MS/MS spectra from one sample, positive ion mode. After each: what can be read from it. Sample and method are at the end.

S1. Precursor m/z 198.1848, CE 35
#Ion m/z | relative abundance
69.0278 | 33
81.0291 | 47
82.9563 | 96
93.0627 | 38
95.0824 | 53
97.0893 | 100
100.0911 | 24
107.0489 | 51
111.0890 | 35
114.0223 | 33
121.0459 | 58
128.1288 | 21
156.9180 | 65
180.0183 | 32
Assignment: Best ion formula, uncertain: C12H24NO+. Some main peaks are unassigned, so the spectrum may be mixed. RT = 2379 s

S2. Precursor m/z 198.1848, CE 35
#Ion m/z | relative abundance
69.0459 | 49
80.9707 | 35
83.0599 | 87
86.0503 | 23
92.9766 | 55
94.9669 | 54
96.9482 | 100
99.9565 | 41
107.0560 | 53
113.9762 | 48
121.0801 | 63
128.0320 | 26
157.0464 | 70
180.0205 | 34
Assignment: Best ion formula, uncertain: C12H24NO+. Some main peaks are unassigned, so the spectrum may be mixed. RT = 2326 s

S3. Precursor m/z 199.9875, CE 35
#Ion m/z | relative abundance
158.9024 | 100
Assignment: Reads as inorganic or metal-containing ion. A better scan would help confirm this. (p = 0.78) The spectrum may be mixed. RT = 2381 s

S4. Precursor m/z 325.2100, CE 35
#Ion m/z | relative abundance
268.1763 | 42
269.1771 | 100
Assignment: Best ion formula, uncertain: C20H26N3O+. The selected precursor is its M+1 isotope peak. (p = 0.72) The spectrum may be mixed. RT = 2333 s

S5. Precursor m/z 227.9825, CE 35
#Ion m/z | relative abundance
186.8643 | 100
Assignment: Reads as inorganic or metal-containing ion. (p = 0.80). RT = 2327 s

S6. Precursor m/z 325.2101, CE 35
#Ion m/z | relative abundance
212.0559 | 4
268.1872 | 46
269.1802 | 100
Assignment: Best ion formula, uncertain: C20H26N3O+. The selected precursor is its M+1 isotope peak. RT = 2330 s

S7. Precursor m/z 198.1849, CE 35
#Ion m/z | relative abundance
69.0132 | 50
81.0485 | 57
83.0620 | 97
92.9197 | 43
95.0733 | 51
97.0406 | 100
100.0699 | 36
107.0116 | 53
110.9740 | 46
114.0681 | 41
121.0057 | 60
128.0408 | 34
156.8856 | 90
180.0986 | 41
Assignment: Best ion formula, uncertain: C12H24NO+. Some main peaks are unassigned, so the spectrum may be mixed. RT = 2374 s

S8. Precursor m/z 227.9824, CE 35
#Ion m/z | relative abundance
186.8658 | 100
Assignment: Reads as inorganic or metal-containing ion. A better scan would help confirm this. (p = 0.78). RT = 2325 s

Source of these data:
Instrument: LTQ-FT (Thermo Fisher Scientific)
Run details: blank or medium control
Dataset: LC-MS analysis of parsley
Accession: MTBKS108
